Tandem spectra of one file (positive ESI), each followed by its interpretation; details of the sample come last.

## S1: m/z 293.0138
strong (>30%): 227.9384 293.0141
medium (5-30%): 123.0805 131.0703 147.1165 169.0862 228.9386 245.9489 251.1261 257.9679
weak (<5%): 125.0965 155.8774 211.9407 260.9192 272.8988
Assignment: The ion is C9H10N4NaO2S2+. This ion alone may not settle the call. Elutes at 2.4 min.

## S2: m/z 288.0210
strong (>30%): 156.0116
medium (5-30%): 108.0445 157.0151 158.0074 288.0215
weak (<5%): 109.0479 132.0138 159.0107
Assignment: [M+H]+ of C10H10ClN3O3S; best candidate, uncertain: Cc1onc(NS(=O)(=O)c2ccc(N)cc2)c1Cl. (p = 0.67). Elutes at 2.8 min.
Candidates for C10H10ClN3O3S [M+H]+, with the chance of each: Cc1onc(NS(=O)(=O)c2ccc(N)cc2)c1Cl (0.67); not listed (0.33)
Fragment ions: 108.0445 C6H6NO+; 156.0116 C6H6NO2S+; 288.0215 precursor

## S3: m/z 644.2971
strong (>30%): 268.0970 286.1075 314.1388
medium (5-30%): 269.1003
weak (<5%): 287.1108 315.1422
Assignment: [2M+NH4]+ of C18H19NO4, probably Coumarin 314, CCOC(=O)c1cc2cc3c4c(c2oc1=O)CCCN4CCC3. Likely class: Coumarins and derivatives. This ion alone may not settle the call. (p = 0.87). Elutes at 6.2 min.
Fragment ions: 268.0970 C16H14NO3+; 286.1075 C16H16NO4+; 314.1388 C18H20NO4+

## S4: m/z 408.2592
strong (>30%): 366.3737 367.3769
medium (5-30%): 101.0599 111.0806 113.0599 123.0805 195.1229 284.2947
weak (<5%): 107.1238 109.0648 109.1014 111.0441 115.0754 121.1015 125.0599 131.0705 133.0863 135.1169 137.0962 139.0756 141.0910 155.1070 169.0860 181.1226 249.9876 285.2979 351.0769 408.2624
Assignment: Small ions: 123.0805 C8H11O+, 113.0599 C6H9O2+, 111.0806 C7H11O+, 101.0599 C5H9O2+. Elutes at 9.1 min.

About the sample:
Instrument: Q Exactive
Method: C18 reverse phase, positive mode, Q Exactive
Run type: pooled QC
Dataset: Populus trees 153 microbial isolates
Keywords: Populus tree, Plant-microbiome
Accession: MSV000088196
